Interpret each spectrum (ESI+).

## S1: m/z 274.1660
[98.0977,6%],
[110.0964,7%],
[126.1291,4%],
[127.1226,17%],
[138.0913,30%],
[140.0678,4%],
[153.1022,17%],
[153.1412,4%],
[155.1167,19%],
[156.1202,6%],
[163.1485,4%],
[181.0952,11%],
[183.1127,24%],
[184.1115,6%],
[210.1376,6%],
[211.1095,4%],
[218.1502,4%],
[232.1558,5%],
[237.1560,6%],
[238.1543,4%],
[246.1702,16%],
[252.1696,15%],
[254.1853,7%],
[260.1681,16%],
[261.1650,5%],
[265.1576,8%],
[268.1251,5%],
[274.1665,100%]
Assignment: Precursor loses CO to 246.1702, C2H2O to 232.1558. Small ions: 127.1226 C7H15N2+, 110.0964 C7H12N+. Eluted at 273 s.

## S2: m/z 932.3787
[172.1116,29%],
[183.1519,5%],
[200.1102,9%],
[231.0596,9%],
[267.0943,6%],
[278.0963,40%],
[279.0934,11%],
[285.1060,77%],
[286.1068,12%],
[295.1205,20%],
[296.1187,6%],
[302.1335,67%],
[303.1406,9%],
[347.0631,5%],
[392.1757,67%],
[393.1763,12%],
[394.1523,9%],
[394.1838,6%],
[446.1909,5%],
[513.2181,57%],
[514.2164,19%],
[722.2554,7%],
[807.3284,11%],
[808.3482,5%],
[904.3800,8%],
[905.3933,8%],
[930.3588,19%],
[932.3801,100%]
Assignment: Precursor loses CO to 904.3800. Small ions: 172.1116 C12H14N+. Eluted at 260 s.

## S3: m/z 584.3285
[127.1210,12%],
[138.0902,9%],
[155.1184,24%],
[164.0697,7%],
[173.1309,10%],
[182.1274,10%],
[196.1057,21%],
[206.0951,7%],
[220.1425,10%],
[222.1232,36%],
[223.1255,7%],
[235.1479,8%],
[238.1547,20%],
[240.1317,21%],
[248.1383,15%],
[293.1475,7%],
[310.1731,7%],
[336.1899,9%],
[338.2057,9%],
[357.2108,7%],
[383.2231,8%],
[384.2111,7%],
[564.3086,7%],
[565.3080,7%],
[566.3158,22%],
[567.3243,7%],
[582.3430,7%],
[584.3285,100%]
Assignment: Precursor loses H2O to 566.3158. Small ions: 155.1184 C8H15N2O+. Eluted at 171 s.

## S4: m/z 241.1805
[95.0867,6%],
[99.0424,10%],
[113.0964,36%] C7H13O+,
[114.1006,5%],
[127.0749,89%] C7H11O2+,
[128.0777,20%],
[135.1155,6%],
[141.0888,6%],
[177.1631,17%] C13H21+ loss of CH2O2 + H2O,
[178.1683,5%],
[187.1517,10%],
[195.1743,100%] C13H23O+ loss of CH2O2,
[196.1783,7%],
[205.1588,11%] C14H21O+ loss of 2 H2O,
[223.1684,24%] C14H23O2+ loss of H2O,
[224.1695,8%]
Assignment: Ion C14H25O3+, likely [M+H]+ of C14H24O3; structure open. Eluted at 221 s.

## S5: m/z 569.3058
[205.1298,5%],
[206.1154,8%] C10H17NNaO2+,
[248.1358,2%],
[302.1559,3%],
[302.1845,9%],
[330.1693,3%],
[334.2360,4%],
[337.1071,13%],
[338.0999,3%] C17H17NNaO5+,
[344.1984,2%],
[359.1952,3%],
[360.2075,3%],
[387.1584,3%],
[387.1986,3%],
[387.2379,9%],
[388.2316,5%],
[430.2376,2%],
[473.2462,3%] C21H34N6NaO5+ loss of C6H8O,
[484.2876,10%] C24H39N5NaO4+ loss of C3H3NO2,
[485.2644,3%],
[485.6633,4%],
[511.2929,2%],
[526.2977,8%] C26H41N5NaO5+ loss of HNCO,
[541.3080,6%] C26H42N6NaO5+ loss of CO,
[542.3151,3%],
[547.3262,3%],
[569.3043,100%] C27H42N6NaO6+ (precursor)
Assignment: Ion C27H42N6NaO6+, likely [M+Na]+ of C27H42N6O6; structure open. Another ion of the same compound would help confirm this. Eluted at 271 s.

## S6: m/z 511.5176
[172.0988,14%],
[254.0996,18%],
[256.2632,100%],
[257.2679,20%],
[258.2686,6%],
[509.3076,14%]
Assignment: The ion at 256.2632 would be the monomer if this is a proton-bound dimer. Candidate ion formulas, none certain: C32H67N2O2+, score 0.21. Eluted at 463 s.

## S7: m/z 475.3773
[105.0699,23%] C8H9+,
[107.0848,17%] C8H11+,
[119.0859,13%] C9H11+,
[121.1015,17%] C9H13+,
[123.1164,18%] C9H15+,
[125.0953,38%] C8H13O+,
[133.1018,19%] C10H13+,
[135.1163,19%] C10H15+,
[145.0997,13%],
[147.1165,15%] C11H15+,
[161.0966,24%] C11H13O+,
[161.1343,18%],
[162.1350,16%],
[163.1481,18%] C12H19+,
[173.0955,23%] C12H13O+,
[179.1422,25%] C12H19O+,
[259.2417,21%] C19H31+,
[277.2528,100%] C19H33O+,
[278.2565,18%],
[287.1994,10%] C19H27O2+,
[297.2198,11%],
[305.2124,13%] C19H29O3+,
[421.3442,18%] C30H45O+ loss of 3 H2O,
[439.3558,71%] C30H47O2+ loss of 2 H2O,
[440.3647,28%] C30H48O2+•,
[457.3692,52%] C30H49O3+ loss of H2O,
[458.3742,11%],
[475.3786,50%] C30H51O4+ (precursor)
Assignment: Ion formula probably C30H51O4+. Eluted at 417 s.

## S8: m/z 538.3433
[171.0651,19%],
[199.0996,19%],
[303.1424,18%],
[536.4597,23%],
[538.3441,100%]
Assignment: Ion formula probably C28H50NaO8+. What was isolated is the M+1 isotope of that ion. Eluted at 330 s.

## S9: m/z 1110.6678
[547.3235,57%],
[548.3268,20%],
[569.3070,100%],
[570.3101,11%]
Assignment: Ion formula probably C54H88N13O12+. Another ion of the same compound would help confirm this. Much of the strong signal is not assigned to this ion. Eluted at 275 s.

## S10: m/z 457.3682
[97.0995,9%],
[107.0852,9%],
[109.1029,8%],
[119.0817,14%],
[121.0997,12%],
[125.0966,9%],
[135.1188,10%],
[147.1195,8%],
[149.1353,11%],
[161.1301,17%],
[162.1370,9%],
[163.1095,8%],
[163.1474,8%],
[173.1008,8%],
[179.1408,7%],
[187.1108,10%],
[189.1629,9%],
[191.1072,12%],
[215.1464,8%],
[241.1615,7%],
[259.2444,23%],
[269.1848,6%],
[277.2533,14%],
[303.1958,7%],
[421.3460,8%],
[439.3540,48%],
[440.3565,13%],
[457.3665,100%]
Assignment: Composition C30H49O3+; not identified further. Eluted at 418 s.

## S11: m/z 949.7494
[125.0975,12%],
[135.1167,5%] C10H15+,
[147.1172,4%] C11H15+,
[161.1318,6%] C12H17+,
[163.1468,5%],
[179.1434,6%] C12H19O+,
[259.2428,4%] C19H31+,
[277.2523,45%] C19H33O+,
[278.2549,7%],
[287.2013,5%] C19H27O2+,
[421.3474,7%] C30H45O+,
[439.3572,19%] C30H47O2+,
[440.3603,7%],
[457.3671,46%] C30H49O3+,
[458.3694,15%],
[475.3784,100%] C30H51O4+,
[476.3813,48%]
Assignment: Ion formula probably C60H101O8+. Eluted at 419 s.

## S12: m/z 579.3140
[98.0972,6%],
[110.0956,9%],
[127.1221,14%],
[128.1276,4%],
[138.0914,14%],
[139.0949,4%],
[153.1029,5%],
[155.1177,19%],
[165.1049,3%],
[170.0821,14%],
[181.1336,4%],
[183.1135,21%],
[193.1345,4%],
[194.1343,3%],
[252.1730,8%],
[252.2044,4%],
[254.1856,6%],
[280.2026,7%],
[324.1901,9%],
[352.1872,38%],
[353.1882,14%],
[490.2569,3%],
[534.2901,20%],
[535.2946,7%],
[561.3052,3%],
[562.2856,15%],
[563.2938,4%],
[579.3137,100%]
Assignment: Candidate ion formulas, none certain: C27H43N6O8+, score 0.30; C30H44N4NaO6+, score 0.17. Precursor loses NH3 to 562.2856, CH3NO to 534.2901. Small ions: 153.1029 C8H13N2O+, 127.1221 C7H15N2+, 110.0956 C7H12N+, 98.0972 C6H12N+. Eluted at 204 s.

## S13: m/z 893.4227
[135.0810,26%] C9H11O+,
[136.0850,11%],
[209.1170,8%] C12H17O3+,
[210.1231,15%],
[421.1930,5%],
[494.2617,9%],
[893.4201,100%] C54H62NaO10+ (precursor)
Assignment: Ion C54H62NaO10+, likely [M+Na]+ of C54H62O10; structure open. Likely class: Benzene and substituted derivatives. Another ion of the same compound would help confirm this. Eluted at 417 s.

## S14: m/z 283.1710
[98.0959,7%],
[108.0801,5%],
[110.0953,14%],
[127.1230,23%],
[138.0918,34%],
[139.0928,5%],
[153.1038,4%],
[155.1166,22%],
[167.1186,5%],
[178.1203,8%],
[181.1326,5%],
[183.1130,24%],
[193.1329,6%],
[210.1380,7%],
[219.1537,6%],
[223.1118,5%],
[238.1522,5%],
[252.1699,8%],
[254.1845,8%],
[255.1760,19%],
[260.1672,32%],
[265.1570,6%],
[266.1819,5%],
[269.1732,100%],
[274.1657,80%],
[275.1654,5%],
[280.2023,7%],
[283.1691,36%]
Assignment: Precursor loses CO to 255.1760. Eluted at 176 s.

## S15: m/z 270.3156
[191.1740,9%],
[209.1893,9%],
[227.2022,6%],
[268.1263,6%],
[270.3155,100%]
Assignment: Composition C18H40N+; not identified further. Eluted at 397 s.

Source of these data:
Sample origin: Cyanobacteria
MS platform: maXis
Study: Cyanobacteria Plate 32 33 34
MassIVE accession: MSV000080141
